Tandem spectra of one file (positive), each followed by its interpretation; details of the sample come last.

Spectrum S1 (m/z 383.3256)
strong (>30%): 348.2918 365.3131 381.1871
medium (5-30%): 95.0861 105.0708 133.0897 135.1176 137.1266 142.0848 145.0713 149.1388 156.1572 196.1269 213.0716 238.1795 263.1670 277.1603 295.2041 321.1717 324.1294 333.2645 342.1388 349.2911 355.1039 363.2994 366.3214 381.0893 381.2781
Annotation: Ion formula probably C22H43N2O3+. RT 4.5 min.

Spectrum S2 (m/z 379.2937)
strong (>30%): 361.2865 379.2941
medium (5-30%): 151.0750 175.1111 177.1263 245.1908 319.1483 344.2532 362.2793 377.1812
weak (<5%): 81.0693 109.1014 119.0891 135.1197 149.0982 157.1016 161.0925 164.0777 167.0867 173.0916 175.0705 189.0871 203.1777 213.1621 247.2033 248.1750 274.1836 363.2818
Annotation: Composition C22H39N2O3+; not identified further. A better scan would help confirm this. RT 4.6 min.

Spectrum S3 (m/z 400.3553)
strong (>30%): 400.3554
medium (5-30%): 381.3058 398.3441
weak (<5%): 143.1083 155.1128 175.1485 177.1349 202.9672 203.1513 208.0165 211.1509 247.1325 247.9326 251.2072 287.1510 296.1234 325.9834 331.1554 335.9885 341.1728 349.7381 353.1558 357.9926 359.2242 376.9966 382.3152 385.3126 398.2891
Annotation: Composition C27H46NO+; not identified further. A better scan would help confirm this. RT 4.6 min.

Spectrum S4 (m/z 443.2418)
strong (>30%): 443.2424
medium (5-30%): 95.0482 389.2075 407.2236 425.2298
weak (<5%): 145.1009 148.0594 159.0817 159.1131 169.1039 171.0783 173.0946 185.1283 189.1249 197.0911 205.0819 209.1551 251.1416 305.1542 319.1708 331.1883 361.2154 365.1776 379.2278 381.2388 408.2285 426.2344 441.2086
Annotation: C26H35O6+; most likely C26H34O6 as [M+H]+. No structure assigned. RT 4.6 min.

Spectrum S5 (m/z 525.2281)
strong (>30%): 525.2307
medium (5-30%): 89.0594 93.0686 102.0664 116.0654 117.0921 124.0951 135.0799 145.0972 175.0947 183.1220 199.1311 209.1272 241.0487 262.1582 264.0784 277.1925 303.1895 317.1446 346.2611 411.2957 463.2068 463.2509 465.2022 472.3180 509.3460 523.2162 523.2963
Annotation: Ion formula probably C24H38NaO11+. A better scan would help confirm this. RT 4.6 min.

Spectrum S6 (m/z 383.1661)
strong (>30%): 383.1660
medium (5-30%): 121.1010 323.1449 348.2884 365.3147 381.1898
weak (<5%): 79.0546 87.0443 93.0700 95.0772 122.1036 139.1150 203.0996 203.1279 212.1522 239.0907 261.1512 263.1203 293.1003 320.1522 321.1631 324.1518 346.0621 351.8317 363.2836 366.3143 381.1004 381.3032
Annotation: Ion formula probably C17H28NaO8+. A better scan would help confirm this. RT 4.6 min.

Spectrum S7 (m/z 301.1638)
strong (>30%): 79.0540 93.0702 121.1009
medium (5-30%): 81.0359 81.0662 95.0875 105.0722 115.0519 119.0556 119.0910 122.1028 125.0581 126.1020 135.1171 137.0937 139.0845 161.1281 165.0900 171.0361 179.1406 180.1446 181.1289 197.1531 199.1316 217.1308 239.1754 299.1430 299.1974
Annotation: Ion formula probably C15H25O6+. RT 4.6 min.
Peaks: 199.1316: C11H19O3+; 197.1531: C12H21O2+; 165.0900: C10H13O2+; 135.1171: C10H15+; 125.0581: C7H9O2+; 121.1009: C9H13+; 93.0702: C7H9+; 79.0540: C6H7+

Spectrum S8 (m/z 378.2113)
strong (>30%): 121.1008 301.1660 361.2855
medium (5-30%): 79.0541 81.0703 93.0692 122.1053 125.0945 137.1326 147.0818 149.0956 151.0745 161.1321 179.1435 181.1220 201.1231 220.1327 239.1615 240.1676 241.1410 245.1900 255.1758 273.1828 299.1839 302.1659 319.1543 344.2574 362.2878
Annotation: Ion formula probably C17H32NO8+. A better scan would help confirm this. RT 4.6 min.
Possible structures for C17H28O8 [M+NH4]+ (probability): C=CC(C)(CCC=C(C)C(=O)OC)OC1OC(CO)C(O)C(O)C1O, p=0.10; [5-acetyloxy-3,3-bis(2-acetyloxyethyl)pentyl] acetate, CC(=O)OCCC(CCOC(C)=O)(CCOC(C)=O)CCOC(C)=O, p=0.03; something else, p=0.87
Peaks: 299.1839: C16H27O5+ loss of CH5NO3; 241.1410: C13H21O4+; 239.1615: C14H23O3+; 181.1220: C11H17O2+; 179.1435: C12H19O+; 161.1321: C12H17+; 151.0745: C9H11O2+; 149.0956: C10H13O+; 137.1326: C10H17+; 125.0945: C8H13O+; 121.1008: C9H13+; 93.0692: C7H9+; 81.0703: C6H9+; 79.0541: C6H7+

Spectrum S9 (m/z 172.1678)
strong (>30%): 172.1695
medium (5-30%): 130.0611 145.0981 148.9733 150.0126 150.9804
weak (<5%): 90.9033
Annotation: Ion formula probably C10H22NO+. A better scan would help confirm this. RT 4.6 min.

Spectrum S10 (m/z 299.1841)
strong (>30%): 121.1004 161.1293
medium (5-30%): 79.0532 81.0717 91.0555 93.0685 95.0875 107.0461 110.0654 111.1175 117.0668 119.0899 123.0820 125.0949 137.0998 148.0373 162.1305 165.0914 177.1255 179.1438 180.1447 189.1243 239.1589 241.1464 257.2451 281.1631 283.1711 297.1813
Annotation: Ion formula probably C16H27O5+. RT 4.6 min.

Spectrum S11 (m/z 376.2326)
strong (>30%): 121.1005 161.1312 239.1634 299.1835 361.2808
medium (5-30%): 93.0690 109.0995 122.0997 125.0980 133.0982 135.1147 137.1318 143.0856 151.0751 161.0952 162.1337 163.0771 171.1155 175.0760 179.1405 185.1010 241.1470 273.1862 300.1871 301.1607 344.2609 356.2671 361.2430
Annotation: C18H34NO7+; most likely C18H30O7 as [M+NH4]+. No structure assigned. A better scan would help confirm this. RT 4.6 min.
Peaks: 299.1835: C16H27O5+ loss of C2H7NO2; 239.1634: C14H23O3+; 171.1155: C13H15+; 161.1312: C12H17+; 161.0952: C11H13O+; 151.0751: C9H11O2+; 143.0856: C11H11+; 137.1318: C10H17+; 121.1005: C9H13+; 109.0995: C8H13+; 93.0690: C7H9+

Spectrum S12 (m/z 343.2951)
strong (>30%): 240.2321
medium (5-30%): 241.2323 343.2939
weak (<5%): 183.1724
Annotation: Composition C19H39N2O3+; not identified further. Likely class: Carboxylic acids and derivatives. A better scan would help confirm this. RT 4.7 min.
Peaks: 343.2939: C19H39N2O3+ precursor; 240.2321: C15H30NO+

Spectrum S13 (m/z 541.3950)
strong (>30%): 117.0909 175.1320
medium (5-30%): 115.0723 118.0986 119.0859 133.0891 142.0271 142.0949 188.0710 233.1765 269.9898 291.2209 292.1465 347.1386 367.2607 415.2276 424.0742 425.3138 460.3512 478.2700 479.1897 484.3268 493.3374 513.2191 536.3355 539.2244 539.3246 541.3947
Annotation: [M+H]+ of C27H56O10, probably PPG (9), CC(O)COC(C)COC(C)COC(C)COC(C)COC(C)COC(C)COC(C)COC(C)CO. Likely class: Organooxygen compounds. RT 4.7 min.
Possible structures for C27H56O10 [M+H]+ (probability): PPG (9), CC(O)COC(C)COC(C)COC(C)COC(C)COC(C)COC(C)COC(C)COC(C)CO, p=0.83; something else, p=0.17
Peaks: 541.3947: C27H57O10+ precursor; 493.3374: C25H49O9+ loss of C2H8O; 175.1320: C9H19O3+; 119.0859: C9H11+; 117.0909: C6H13O2+

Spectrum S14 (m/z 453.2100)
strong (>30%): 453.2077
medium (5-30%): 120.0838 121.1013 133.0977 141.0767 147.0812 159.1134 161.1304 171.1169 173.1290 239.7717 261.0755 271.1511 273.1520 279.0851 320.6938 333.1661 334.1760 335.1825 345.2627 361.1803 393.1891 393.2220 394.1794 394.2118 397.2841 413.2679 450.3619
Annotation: Ion formula probably C21H34NaO9+. A better scan would help confirm this. RT 4.7 min.

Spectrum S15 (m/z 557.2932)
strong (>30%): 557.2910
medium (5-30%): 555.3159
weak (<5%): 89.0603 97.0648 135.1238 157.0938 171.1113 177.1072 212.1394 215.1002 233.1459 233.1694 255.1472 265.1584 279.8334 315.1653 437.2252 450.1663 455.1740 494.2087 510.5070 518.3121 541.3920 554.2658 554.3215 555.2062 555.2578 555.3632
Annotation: Fragments with one fitting formula: 97.0648 C6H9O+, 89.0603 C4H9O2+. Formula: undetermined. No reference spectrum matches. RT 4.7 min.

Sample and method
Species: Homo sapiens
MS platform: maXis impact HD
Study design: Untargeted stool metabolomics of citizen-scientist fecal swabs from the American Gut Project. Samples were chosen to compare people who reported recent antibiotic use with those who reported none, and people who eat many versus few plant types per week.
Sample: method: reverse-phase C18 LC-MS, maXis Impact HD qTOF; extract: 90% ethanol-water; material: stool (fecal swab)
Project: American Gut Phase 1 - Metabolomics
